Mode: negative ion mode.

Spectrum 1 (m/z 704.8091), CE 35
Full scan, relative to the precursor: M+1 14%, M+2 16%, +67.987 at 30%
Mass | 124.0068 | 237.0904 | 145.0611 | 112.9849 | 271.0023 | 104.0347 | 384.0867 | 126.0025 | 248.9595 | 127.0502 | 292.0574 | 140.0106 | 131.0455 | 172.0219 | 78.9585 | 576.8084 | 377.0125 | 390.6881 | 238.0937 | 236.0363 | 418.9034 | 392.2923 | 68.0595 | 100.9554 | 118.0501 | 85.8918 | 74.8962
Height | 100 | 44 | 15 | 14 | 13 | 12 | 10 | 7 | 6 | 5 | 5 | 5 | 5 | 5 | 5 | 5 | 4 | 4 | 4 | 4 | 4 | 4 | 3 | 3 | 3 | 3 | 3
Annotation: No confident formula. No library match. Retention 0.7 min.

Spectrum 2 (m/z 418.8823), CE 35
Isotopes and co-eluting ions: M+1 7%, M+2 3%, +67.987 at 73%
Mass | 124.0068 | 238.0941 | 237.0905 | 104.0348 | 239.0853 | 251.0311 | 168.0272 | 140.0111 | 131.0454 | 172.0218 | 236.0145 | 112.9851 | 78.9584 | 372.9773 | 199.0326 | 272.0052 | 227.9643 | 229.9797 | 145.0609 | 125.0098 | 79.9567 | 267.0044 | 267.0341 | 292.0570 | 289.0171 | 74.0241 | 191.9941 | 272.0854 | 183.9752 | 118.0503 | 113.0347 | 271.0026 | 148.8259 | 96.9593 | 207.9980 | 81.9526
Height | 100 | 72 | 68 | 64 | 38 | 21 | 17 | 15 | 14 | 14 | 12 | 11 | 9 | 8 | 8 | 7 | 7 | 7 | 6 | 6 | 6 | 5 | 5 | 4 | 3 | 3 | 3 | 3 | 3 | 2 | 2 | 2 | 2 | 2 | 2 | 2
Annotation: No confident formula. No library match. Retention 0.7 min.

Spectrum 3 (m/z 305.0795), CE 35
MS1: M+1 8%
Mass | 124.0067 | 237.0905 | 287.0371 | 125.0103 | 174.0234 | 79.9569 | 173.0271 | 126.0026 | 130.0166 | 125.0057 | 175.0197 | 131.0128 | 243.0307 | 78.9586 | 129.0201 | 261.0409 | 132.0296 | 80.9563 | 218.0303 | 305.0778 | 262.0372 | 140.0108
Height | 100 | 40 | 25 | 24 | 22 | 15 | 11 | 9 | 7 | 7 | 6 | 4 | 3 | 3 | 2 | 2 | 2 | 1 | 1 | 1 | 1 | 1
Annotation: [M-H+HCOONa]- of C8H18N2O4S, probably 4-(2-Hydroxyethyl)-1-piperazineethanesulfonic acid, O=S(=O)(O)CCN1CCN(CCO)CC1. Class: Diazinanes. Another ion of the same compound would help confirm this. Estimated probability 0.87. Retention 0.7 min.
Peak assignments: 124.0067 = C2H6NO3S- taurine | 125.0057 = C6H5OS- | 173.0271 = C7H9O3S- | 237.0905 = C8H17N2O4S- (loss of CHNaO2) | 305.0778 = C9H18N2NaO6S- precursor

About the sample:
Source: Homo sapiens
MS platform: Thermo Fusion Tribrid Orbitrap
Preparation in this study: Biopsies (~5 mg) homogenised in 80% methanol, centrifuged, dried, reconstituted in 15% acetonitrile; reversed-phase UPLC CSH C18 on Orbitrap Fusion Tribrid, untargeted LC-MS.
Sample: material: colon biopsy; treatment: after FMT-AID; clinical group: ulcerative colitis; factor: Post-FMT; sample source: Biopsy
Data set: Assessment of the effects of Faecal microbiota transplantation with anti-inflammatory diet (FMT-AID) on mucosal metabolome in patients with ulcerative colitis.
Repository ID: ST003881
